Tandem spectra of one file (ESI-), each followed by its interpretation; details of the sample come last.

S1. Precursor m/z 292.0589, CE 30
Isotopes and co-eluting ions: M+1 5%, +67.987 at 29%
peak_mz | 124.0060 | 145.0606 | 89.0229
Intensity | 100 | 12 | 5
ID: Candidate ion formulas, none certain: C9H14N3O6S-, score 0.18. RT = 1.5 min

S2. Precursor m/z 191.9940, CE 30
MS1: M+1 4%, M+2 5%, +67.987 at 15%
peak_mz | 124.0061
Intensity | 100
label | C2H6NO3S- taurine
ID: [M-H+HCOONa]- of C2H7NO3S, probably Taurine, NCCS(=O)(=O)O. Class: Organic sulfonic acids and derivatives. Another ion of the same compound would help confirm this. RT = 1.5 min

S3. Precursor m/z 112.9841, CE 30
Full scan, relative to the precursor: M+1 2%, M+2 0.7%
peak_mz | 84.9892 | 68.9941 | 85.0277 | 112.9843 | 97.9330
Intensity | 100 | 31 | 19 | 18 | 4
label | CF3O- (loss of CO) | CF3- (loss of CO2) | - | precursor | -
ID: Tentatively Trifluoroacetic acid, O=C(O)C(F)(F)F (C2HF3O2, [M-H]-). RT = 1.5 min.
Ranked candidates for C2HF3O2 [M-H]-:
  Trifluoroacetic acid, O=C(O)C(F)(F)F, p=51%
  2,2-difluoro-2-hydroxyacetyl fluoride, O=C(F)C(O)(F)F, p=8%
  none of these, p=41%

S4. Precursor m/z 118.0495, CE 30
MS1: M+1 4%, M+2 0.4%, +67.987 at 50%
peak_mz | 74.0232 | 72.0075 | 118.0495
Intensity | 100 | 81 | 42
label | C2H4NO2- glycinate | C2H2NO2- (loss of C2H6O) | precursor
ID: [M-H]- of C4H9NO3, probably threonine, CC(O)C(N)C(=O)O. A better scan would help confirm this. RT = 1.5 min.
Ranked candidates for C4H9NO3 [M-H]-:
  threonine, CC(O)C(N)C(=O)O, p=78%
  2,3-dihydroxybutanamide, CC(O)C(O)C(N)=O, p=5%
  none of these, p=17%

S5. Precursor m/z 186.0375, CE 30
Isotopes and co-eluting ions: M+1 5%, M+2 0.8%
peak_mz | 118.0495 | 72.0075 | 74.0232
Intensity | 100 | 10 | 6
label | C4H8NO3- (loss of CHNaO2) | - | C2H4NO2-
ID: Tentatively threonine, CC(O)C(N)C(=O)O (C4H9NO3, [M-H+HCOONa]-). Another ion of the same compound would help confirm this. RT = 1.5 min

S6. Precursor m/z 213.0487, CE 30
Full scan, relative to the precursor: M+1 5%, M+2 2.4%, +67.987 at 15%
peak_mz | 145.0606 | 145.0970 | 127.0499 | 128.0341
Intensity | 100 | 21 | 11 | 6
label | C5H9N2O3- (loss of CHNaO2) | - | C5H7N2O2- (loss of CH3NaO3) | C5H6NO3- (loss of CH4NNaO2)
ID: Likely formula C5H10N2O3 ([M-H+HCOONa]-, ion C6H10N2NaO5-). Another ion of the same compound would help confirm this. RT = 1.5 min

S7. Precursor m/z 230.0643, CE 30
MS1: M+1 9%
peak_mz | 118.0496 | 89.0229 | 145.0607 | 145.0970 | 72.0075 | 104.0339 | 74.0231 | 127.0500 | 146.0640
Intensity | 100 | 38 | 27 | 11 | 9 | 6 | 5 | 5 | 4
label | C4H8NO3- | C3H5O3- | - | - | - | C3H6NO3- | C2H4NO2- | - | -
ID: Tentative composition C7H13NNaO6-. Another ion of the same compound would help confirm this. RT = 1.5 min

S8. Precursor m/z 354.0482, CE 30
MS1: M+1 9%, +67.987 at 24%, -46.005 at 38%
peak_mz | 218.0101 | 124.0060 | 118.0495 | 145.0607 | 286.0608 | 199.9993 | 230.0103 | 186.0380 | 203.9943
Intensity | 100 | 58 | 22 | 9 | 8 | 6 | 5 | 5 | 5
label | - | C2H6NO3S- | C4H8NO3- | - | C8H16NO8S- (loss of CHNaO2) | - | - | - | -
ID: Tentative composition C9H17NNaO10S-. Another ion of the same compound would help confirm this. RT = 1.5 min

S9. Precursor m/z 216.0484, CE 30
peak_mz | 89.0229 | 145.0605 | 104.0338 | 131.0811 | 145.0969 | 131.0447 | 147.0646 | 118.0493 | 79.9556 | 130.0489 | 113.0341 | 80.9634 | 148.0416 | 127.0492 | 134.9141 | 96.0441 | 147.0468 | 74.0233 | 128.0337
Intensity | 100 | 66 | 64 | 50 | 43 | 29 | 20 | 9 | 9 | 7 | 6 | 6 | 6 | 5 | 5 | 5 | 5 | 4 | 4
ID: Tentative composition C6H9F3NO4-. Another ion of the same compound would help confirm this. The spectrum may be mixed. RT = 1.5 min

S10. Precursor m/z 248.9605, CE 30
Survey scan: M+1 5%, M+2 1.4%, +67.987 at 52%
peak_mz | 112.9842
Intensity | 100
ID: Likely salt cluster ion: C4O4F6Na-. RT = 1.5 min

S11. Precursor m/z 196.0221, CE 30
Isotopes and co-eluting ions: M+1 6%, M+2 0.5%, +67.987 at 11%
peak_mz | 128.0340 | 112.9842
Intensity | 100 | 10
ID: Tentative composition C8H6NO5-. RT = 1.5 min.
Ranked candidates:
  (2-nitrophenoxy)acetic acid, O=C(O)COc1ccccc1[N+](=O)[O-] as [M-H]-, p=13%
  2-Nitrobenzaldehyde, O=Cc1ccccc1[N+](=O)[O-] as [M+HCOO]-, p=4%
  none of these, p=83%

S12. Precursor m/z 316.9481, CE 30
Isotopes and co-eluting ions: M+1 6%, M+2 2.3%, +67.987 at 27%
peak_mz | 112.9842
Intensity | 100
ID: Likely salt cluster ion: C5H5O10Na4-. RT = 1.5 min

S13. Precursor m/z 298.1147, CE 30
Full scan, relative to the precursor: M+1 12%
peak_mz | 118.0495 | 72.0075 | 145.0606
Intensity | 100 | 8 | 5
label | C4H8NO3- | C2H2NO2- | -
ID: Likely formula C9H19NO7 ([M+HCOO]-, ion C10H20NO9-). RT = 1.5 min.
Ranked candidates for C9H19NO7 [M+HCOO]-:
  CC(O)C(N)C(=O)OCC(O)C(O)C(O)CO (in silico), p=16%
  none of these, p=84%

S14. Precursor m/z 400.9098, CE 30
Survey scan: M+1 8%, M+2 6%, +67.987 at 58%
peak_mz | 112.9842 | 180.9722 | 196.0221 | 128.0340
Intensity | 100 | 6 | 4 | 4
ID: Likely salt cluster ion: C6H6O12Na4K-. RT = 1.5 min

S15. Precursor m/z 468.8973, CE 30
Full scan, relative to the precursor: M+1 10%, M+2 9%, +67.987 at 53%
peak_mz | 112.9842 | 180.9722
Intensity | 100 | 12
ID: Likely salt cluster ion: C7H3O10F6Na3K-. RT = 1.5 min

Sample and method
Species: Mus musculus
Mass spectrometer: Thermo Q Exactive Orbitrap
Preparation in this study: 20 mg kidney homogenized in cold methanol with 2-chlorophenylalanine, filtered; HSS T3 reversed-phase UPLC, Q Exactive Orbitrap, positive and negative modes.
Method: negative mode
Treatment: unilateral ischemia-reperfusion (UIR)
Strain: C57BL/6
Material: kidney
Time: day 21 after surgery
Study: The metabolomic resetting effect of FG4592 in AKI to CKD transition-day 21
